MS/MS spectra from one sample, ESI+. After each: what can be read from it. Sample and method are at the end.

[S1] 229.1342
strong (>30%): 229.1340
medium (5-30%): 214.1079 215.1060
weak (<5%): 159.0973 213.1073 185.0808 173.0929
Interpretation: The ion is C14H17N2O+. This scan alone may not settle the call. Elutes at 4.1 min.

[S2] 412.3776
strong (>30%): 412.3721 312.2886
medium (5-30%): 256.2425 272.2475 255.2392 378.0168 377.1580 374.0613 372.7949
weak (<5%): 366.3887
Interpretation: Ion formula probably C25H50NO3+. This scan alone may not settle the call. Elutes at 6.0 min.

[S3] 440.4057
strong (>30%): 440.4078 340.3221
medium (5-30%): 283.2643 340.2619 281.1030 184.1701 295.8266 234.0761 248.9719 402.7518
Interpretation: The ion is C27H54NO3+. This scan alone may not settle the call. Elutes at 6.7 min.

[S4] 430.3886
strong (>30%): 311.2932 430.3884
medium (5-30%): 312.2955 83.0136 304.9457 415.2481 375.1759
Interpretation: Ion formula probably C25H52NO4+. This scan alone may not settle the call. Confidence 0.72. Elutes at 6.9 min.
Peak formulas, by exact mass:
m/z 430.3884 C25H52NO4+ (precursor)
m/z 311.2932 C20H39O2+
m/z 83.0136 C4H3O2+

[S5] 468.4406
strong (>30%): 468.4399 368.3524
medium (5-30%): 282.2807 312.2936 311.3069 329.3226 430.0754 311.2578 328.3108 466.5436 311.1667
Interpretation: Ion formula probably C29H58NO3+. Confidence 0.73. Elutes at 7.4 min.
Peak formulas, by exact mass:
m/z 468.4399 C29H58NO3+ (precursor)
m/z 368.3524 C23H46NO2+
m/z 311.2578 C19H35O3+
m/z 282.2807 C18H36NO+
Chance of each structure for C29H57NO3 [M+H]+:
14% CCCCCCCCCCCCCCCCCC(=O)OCCN1C(C)(C)CC(O)CC1(C)C
4% CCCCCCCCCCCCCCCCCCOC(=O)CN1C(C)(C)CC(O)CC1(C)C
82% not listed

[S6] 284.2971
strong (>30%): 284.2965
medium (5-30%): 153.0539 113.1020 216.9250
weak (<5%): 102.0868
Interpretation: Ion formula probably C18H38NO+. This scan alone may not settle the call. Elutes at 7.7 min.

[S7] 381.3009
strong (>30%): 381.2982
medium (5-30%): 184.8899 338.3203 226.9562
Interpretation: Ion formula probably C21H42NaO4+. Another ion of the same compound would help confirm this. Elutes at 7.8 min.

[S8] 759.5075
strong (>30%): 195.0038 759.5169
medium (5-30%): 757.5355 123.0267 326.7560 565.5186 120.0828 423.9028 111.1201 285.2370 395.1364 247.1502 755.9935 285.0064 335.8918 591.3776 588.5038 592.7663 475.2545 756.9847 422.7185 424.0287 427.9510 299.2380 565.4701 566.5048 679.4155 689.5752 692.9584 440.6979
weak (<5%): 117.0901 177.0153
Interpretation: Ion formula probably C39H77NaO10P+. Elutes at 8.5 min.
Peak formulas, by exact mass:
m/z 759.5169 C39H77NaO10P+ (precursor)
m/z 299.2380 C21H31O+
m/z 247.1502 C12H23O5+
m/z 123.0267 C3H7O5+
m/z 117.0901 C6H13O2+

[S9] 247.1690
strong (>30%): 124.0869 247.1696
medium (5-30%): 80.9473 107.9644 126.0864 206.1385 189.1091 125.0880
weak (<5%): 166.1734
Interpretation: Ion formula probably C16H23O2+. This scan alone may not settle the call. Confidence 0.83. Elutes at 8.7 min.

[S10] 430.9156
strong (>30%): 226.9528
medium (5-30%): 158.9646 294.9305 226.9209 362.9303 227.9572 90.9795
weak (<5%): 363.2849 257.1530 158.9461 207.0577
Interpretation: Reads as inorganic or metal-containing ion. Confidence 0.80. Elutes at 9.9 min.

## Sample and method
Source: Staphylococcus aureus
MS platform: maXis
Study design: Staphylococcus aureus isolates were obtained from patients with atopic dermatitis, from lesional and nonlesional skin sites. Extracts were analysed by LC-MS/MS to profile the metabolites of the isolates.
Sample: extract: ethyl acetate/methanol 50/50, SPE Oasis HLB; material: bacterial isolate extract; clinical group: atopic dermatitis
Dataset: Staphylococcus aureus with Solid Phase Extraction
Repository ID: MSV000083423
